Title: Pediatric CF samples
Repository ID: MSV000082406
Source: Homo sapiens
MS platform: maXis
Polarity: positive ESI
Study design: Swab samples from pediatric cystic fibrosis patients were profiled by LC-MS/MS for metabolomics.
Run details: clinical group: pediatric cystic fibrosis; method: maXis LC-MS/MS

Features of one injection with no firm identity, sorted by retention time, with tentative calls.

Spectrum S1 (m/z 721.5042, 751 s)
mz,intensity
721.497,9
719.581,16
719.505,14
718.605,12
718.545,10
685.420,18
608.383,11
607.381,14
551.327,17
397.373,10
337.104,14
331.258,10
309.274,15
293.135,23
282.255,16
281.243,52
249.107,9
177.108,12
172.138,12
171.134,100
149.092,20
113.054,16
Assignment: Best ion formula, uncertain: C44H70N2O4P+. This ion alone may not settle the call. Some main peaks are unassigned, so the spectrum may be mixed.

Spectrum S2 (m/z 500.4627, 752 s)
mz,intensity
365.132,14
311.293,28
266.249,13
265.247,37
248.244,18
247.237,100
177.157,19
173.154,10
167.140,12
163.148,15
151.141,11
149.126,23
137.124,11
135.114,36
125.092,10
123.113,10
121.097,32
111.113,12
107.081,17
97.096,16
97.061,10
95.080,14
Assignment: Small ions: 173.154 C10H21O2+, 163.148 C12H19+, 107.081 C3H11N2O2+. Formula: undetermined. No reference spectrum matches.

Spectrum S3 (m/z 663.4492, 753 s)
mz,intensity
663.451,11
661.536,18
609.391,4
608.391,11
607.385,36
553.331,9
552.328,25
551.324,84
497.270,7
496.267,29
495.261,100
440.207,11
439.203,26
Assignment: The ion is C42H64O4P+. A better scan would help confirm this. Some main peaks are unassigned, so the spectrum may be mixed.

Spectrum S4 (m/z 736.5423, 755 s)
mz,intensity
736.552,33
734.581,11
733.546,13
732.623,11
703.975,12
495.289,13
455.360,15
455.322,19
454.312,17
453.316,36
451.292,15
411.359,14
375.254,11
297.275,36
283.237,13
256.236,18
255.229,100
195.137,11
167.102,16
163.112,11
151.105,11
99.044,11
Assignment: Small ions: 99.044 C5H7O2+. Formula: undetermined. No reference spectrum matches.

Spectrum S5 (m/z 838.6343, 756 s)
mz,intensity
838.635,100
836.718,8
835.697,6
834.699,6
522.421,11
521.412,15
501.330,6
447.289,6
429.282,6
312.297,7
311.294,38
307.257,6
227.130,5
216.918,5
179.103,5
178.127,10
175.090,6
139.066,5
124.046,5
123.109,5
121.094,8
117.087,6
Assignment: Best ion formula, uncertain: C46H89NNaO10+. This ion alone may not settle the call.

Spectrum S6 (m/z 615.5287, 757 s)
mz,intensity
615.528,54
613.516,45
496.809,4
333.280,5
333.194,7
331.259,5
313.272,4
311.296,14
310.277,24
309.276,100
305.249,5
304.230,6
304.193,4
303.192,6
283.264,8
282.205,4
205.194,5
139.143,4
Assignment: Best ion formula, uncertain: C38H72NaO4+. A better scan would help confirm this. Confidence 0.83.
Annotated peaks: 615.528 C38H72NaO4+ (precursor) | 331.259 C20H36NaO2+ | 313.272 C19H37O3+ | 303.192 C17H28NaO3+ | 205.194 C15H25+
Possible structures for C38H72O4 [M+Na]+ (probability): 2-[(Z)-octadec-9-enoyl]oxyethyl octadecanoate, CCCCCCCCC=CCCCCCCCC(=O)OCCOC(=O)CCCCCCCCCCCCCCCCC 0.14 | ethyl (E)-18-octadecanoyloxyoctadec-9-enoate, CCCCCCCCCCCCCCCCCC(=O)OCCCCCCCCC=CCCCCCCCC(=O)OCC 0.13 | something else 0.73

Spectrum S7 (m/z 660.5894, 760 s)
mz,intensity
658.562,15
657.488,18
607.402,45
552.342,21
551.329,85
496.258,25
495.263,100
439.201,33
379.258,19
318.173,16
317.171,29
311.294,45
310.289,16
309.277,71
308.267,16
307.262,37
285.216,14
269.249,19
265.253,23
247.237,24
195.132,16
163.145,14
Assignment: Formula: undetermined. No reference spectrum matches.

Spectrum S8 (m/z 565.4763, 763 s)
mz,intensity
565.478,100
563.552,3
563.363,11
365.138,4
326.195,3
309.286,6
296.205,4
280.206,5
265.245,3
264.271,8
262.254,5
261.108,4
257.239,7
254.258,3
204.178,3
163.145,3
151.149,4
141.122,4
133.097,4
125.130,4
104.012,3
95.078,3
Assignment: Best ion formula, uncertain: C33H66NaO5+. This ion alone may not settle the call.

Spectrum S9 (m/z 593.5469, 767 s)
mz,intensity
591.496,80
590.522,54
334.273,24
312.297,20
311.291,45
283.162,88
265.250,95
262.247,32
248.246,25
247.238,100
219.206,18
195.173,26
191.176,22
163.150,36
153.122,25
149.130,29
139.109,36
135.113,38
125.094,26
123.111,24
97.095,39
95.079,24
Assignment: Best ion formula, uncertain: C38H73O4+. Some main peaks are unassigned, so the spectrum may be mixed.

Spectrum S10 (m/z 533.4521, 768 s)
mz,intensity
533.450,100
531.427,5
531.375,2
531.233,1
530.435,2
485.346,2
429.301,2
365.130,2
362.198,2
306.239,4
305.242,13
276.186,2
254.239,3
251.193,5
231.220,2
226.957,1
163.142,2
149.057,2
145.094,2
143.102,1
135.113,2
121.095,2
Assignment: The ion is C32H62NaO4+. This ion alone may not settle the call.

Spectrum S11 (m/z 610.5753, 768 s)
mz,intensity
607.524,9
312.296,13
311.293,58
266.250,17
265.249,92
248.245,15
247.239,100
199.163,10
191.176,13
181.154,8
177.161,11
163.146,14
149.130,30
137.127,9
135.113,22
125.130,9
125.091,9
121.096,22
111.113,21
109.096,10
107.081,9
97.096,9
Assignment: The ion is C38H76NO4+. Some main peaks are unassigned, so the spectrum may be mixed.

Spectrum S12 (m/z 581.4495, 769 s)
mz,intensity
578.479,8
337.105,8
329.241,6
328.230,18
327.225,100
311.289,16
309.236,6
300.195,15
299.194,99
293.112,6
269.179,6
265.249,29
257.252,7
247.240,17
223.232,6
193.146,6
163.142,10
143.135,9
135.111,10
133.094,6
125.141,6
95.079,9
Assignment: Best ion formula, uncertain: C33H61N2O6+. Confidence 0.59.
Annotated peaks: 329.241 C17H33N2O4+ | 327.225 C17H31N2O4+ | 299.194 C15H27N2O4+ | 247.240 C18H31+

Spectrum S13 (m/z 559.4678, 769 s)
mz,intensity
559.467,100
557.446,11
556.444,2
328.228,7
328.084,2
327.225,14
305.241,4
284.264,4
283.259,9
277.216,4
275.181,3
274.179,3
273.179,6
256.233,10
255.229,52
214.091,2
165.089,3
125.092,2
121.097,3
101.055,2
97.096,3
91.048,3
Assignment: Best ion formula, uncertain: C34H64NaO4+. This ion alone may not settle the call.

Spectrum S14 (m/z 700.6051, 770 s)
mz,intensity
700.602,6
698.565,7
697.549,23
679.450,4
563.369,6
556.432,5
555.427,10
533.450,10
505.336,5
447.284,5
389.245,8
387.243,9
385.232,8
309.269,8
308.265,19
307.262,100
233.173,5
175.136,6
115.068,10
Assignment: Best ion formula, uncertain: C41H82NO7+. A better scan would help confirm this. Confidence 0.69.
Annotated peaks: 700.602 C41H82NO7+ (precursor) | 307.262 C20H35O2+ | 233.173 C12H25O4+

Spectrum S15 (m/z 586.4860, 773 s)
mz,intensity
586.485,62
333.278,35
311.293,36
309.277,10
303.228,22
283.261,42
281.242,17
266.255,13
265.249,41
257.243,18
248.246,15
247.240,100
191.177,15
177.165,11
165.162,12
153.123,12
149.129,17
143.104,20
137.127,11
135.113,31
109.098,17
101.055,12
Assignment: Best ion formula, uncertain: C36H66NaO4+. The selected precursor is its M+1 isotope peak. Confidence 0.63.

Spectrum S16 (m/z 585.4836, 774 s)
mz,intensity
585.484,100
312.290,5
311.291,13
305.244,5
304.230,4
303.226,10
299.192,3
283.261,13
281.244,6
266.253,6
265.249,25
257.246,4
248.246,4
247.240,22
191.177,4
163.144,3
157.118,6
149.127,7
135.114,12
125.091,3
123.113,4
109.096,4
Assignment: Best ion formula, uncertain: C36H66NaO4+.

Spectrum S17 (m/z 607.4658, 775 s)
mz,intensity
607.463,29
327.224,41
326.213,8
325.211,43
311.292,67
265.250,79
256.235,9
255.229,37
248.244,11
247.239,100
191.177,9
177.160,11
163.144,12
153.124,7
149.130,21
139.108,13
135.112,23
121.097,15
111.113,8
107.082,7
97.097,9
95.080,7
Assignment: Small ions: 135.112 C5H15N2O2+, 121.097 C4H13N2O2+. Formula: undetermined. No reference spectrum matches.

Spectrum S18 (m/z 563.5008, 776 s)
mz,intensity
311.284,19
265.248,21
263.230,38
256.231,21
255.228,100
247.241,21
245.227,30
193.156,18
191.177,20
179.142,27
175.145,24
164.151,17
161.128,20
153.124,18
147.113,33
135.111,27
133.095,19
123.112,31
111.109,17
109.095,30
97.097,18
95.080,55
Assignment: Best ion formula, uncertain: C36H67O4+. This ion alone may not settle the call. Some main peaks are unassigned, so the spectrum may be mixed.

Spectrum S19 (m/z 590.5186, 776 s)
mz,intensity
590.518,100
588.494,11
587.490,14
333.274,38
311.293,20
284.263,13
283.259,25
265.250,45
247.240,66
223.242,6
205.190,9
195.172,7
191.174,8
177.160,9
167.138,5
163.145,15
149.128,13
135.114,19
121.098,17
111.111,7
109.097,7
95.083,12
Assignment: Ion C36H70NaO4+, likely [M+Na]+ of C36H70O4; structure open. The selected precursor is its M+1 isotope peak. Confidence 0.80.

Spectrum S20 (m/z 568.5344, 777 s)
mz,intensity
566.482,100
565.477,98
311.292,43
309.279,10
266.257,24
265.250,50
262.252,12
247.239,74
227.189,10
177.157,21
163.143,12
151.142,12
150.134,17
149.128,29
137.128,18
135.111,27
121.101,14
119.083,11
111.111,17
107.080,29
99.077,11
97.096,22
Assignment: Small ions: 163.143 C7H19N2O2+, 149.128 C6H17N2O2+, 121.101 C9H13+. Formula: undetermined. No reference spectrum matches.

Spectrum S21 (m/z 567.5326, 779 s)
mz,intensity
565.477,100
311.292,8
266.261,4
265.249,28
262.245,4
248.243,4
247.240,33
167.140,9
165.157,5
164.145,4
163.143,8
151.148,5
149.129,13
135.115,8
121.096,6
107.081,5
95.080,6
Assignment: The ion is C36H71O4+. Some main peaks are unassigned, so the spectrum may be mixed.

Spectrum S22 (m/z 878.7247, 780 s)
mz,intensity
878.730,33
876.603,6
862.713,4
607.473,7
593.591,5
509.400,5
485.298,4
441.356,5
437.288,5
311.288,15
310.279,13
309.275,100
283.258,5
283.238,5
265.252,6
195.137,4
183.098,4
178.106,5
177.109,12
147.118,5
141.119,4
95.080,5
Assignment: Best ion formula, uncertain: C56H96NO6+. A better scan would help confirm this. Some main peaks are unassigned, so the spectrum may be mixed.
